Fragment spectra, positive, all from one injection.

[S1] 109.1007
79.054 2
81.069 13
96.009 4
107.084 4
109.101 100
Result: The ion is C8H13+. A better scan would help confirm this. (p = 0.94). tR 250 s.
Peaks: m/z 79.054 C6H7+; m/z 81.069 C6H9+; m/z 109.101 C8H13+ precursor

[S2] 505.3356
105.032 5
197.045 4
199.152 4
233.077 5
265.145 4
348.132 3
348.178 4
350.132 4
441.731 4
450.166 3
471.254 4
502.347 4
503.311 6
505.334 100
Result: Tentative composition C24H50NaO9+. Another ion of the same compound would help confirm this. tR 254 s.

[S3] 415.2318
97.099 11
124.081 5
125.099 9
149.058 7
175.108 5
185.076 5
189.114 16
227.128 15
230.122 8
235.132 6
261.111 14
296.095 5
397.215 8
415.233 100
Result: The ion is C21H35O8+. A better scan would help confirm this. tR 253 s.

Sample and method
Source: Homo sapiens
MS platform: maXis
Material: feces
Project: Danone fermentation study
Keywords: fecal, fermentation, fermented foods
